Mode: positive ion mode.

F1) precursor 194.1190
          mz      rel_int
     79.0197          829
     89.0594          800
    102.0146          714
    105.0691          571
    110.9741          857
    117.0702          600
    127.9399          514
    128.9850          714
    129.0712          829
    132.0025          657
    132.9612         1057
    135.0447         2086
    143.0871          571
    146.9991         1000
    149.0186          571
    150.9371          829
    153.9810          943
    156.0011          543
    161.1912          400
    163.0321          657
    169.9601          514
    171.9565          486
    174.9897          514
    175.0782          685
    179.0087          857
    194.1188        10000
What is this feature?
Precursor loses C3H9N to 135.0447. No formula scored well. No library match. Observed at 276 s.

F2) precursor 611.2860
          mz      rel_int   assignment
     85.0604          392
    123.1173          368     C9H15+
    168.0802          344   C12H10N+
    184.1015          332
    239.1183          332 C15H15N2O+
    256.1324          415 C16H18NO2+
    269.1106          344 C12H17N2O5+
    279.1004          498  C18H15O3+
    280.1367          427
    281.0836          415
    281.9292          380
    297.1232         4875 C17H17N2O3+
    298.1282          676
    308.1439          356   C23H18N+
    318.0735          403
    319.0412          356
    325.1591         1340   C24H21O+
    391.9300          380
    431.9372          593
    437.1918          356  C26H29O6+
    462.0284          392
    482.9353          356
    545.0781          403
    551.9735          356
    562.4896          451
    587.9390          439
    608.3221          392
    611.2870        10000 C35H39N4O6+ precursor
What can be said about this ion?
Best ion formula, uncertain: C35H39N4O6+. Observed at 480 s.

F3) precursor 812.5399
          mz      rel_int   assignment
    146.9794          756
    157.1039          359
    184.0732        10000 C5H15NO4P+
    185.0796         1038   C9H13O4+
    186.0825          374
    264.2698         1335
    265.2758          664
    284.2943          290
    341.3036          779  C21H41O3+
    341.8485          328
    473.8006          290
    551.5071          428
    577.5265          313
    626.5116          641
    627.5376         1710
    628.5361         1199 C37H75NO4P+
    629.5452         1229  C41H73O4+
    632.6252          603
    650.6489          336
    750.5412          420 C43H77NO7P+ (CH2O3 lost)
    794.7153          428
    795.7123          313
    808.5900          695
    809.5924          733
    810.5479          428
    810.5923          779
    810.6324          405
    812.5394         1153 C44H79NO10P+ precursor
Identity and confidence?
C44H79NO10P+; most likely C44H78NO10P as [M+H]+. No structure assigned. Class: Glycerophospholipids. Observed at 581 s.

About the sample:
Mass spectrometer: maXis
Run type: pooled QC
Dataset: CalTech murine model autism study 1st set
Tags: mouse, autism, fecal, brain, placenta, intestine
